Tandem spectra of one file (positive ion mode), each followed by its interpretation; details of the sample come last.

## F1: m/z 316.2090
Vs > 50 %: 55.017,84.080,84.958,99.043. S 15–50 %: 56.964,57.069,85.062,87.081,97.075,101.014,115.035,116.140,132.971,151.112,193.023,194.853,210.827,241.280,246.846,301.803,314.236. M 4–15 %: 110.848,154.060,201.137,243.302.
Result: Tentative composition C16H30NO5+. Some main peaks are unassigned, so the spectrum may be mixed. tR 9.2 min.

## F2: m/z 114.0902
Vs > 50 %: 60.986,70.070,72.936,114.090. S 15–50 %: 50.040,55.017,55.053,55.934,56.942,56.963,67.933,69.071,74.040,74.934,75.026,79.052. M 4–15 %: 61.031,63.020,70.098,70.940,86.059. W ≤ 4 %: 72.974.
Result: Composition C6H12NO+; not identified further. A better scan would help confirm this. Some main peaks are unassigned, so the spectrum may be mixed. tR 8.6 min.

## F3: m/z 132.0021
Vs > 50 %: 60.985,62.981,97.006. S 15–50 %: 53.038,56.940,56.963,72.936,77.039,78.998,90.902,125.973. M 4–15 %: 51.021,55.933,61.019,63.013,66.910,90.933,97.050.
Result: Likely inorganic or metal-containing ion. Confidence 0.80. tR 9.6 min.

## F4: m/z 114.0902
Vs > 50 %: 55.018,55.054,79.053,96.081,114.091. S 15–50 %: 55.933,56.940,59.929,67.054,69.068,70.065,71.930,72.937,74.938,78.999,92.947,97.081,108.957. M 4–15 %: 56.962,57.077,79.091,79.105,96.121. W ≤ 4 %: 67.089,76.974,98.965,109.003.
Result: Ion C6H12NO+, likely [M+H]+ of C6H11NO; structure open. Confidence 0.87. tR 9.5 min.
Annotated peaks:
114.091 = precursor
96.081 = C6H10N+ loss of H2O
79.053 = C6H7+ loss of H2O + NH3
70.065 = C4H8N+ loss of C2H4O
67.054 = C5H7+ loss of CH5NO
55.054 = C4H7+ loss of C2H5NO
55.018 = C3H3O+ loss of C3H9N

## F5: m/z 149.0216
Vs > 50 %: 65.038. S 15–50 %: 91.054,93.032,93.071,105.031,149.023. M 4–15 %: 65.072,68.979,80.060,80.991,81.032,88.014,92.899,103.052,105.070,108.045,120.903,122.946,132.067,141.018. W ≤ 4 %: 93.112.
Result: Composition C8H5O3+; not identified further. tR 9.3 min.

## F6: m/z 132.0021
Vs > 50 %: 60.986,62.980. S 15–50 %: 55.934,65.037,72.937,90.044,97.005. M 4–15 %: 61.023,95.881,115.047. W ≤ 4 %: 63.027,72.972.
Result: Likely inorganic or metal-containing ion. Confidence 0.80. tR 10.2 min.

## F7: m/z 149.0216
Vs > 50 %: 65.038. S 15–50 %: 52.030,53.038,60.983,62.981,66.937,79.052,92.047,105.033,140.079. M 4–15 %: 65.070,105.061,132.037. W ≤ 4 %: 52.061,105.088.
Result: Tentative composition C8H5O3+. tR 8.9 min.

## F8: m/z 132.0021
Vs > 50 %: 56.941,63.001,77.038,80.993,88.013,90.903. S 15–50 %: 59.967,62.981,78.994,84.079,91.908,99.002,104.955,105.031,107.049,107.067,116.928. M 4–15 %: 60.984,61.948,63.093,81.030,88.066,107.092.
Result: Neutral losses: CO2 to 88.013. tR 8.6 min.

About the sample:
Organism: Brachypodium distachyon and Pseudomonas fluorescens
Acquired on: 6520 Quadrupole Time-of-Flight LC/MS
This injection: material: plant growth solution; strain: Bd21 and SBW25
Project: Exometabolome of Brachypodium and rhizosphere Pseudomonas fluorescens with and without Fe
